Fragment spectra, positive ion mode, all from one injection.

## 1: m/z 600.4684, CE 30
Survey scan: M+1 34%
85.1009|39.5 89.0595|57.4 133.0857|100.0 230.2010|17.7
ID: Likely Polidocanol, CCCCCCCCCCCCOCCOCCOCCOCCOCCOCCOCCOCCOCCO or a close isomer (C30H62O10, [M+NH4]+). Likely class: Organooxygen compounds. Retention 2.6 min.
Fragment ions: 133.0857: C6H13O3+; 89.0595: C4H9O2+; 85.1009: C6H13+
Possible structures for C30H62O10 [M+NH4]+ (probability): Polidocanol, CCCCCCCCCCCCOCCOCCOCCOCCOCCOCCOCCOCCOCCO (0.32); CCCCCCOCCOCCOCCOCCOCCOCCOCCOCCOCCOCCCCCC (0.07); something else (0.61)

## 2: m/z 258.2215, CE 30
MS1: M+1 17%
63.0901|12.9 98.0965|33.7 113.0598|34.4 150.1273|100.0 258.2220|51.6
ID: Best ion formula, uncertain: C18H28N+. Retention 2.6 min.
Fragment ions: 258.2220: precursor; 150.1273: C10H16N+; 98.0965: C6H12N+

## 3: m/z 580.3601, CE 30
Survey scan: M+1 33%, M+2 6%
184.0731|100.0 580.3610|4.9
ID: A weak lead: PC 20:1;O, C28H54NO9P, [M+H]+. A better scan would help confirm this. Retention 2.6 min.
Fragment ions: 580.3610: precursor; 184.0731: C5H15NO4P+

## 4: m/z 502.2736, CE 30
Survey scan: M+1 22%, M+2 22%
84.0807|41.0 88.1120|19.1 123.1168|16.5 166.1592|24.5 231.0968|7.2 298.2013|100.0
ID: Small ions: 166.1592 C11H20N+, 123.1168 C9H15+, 88.1120 C5H14N+, 84.0807 C5H10N+. Retention 2.6 min.

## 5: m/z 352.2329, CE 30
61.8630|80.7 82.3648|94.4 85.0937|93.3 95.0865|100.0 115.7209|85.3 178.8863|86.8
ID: The ion is C16H34NO7+. This ion alone may not settle the call. Much of the strong signal is not assigned to this ion. The spectrum may be mixed. Retention 2.6 min.

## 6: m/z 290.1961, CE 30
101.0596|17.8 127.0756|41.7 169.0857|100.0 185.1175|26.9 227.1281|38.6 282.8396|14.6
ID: C14H28NO5+; most likely C14H24O5 as [M+NH4]+. No structure assigned. The spectrum may be mixed. Retention 2.6 min.
Fragment ions: 227.1281: C12H19O4+ (C2H9NO lost); 185.1175: C10H17O3+; 127.0756: C7H11O2+; 101.0596: C5H9O2+

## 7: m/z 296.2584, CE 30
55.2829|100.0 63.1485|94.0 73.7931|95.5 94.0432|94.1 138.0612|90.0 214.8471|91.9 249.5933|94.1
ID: The ion is C18H34NO2+. A better scan would help confirm this. Much of the strong signal is not assigned to this ion. The spectrum may be mixed. Retention 2.6 min.

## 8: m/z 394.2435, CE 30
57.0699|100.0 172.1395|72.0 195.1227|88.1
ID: Best ion formula, uncertain: C18H36NO8+. This ion alone may not settle the call. The spectrum may be mixed. Retention 2.6 min.
Fragment ions: 195.1227: C8H19O5+; 57.0699: C4H9+

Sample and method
Sample origin: Caenorhabditis elegans
MS platform: Thermo Orbitrap ID-X Tribrid
Run details: time: day 1 adult; medium: NGM plates with OP50, 51 mM NaCl; material: whole worms (day 1 adults); genotype: osm-8(dr170) mutant; method: positive mode lipidomics, C18; sample source: C.Elegans tissue
Study: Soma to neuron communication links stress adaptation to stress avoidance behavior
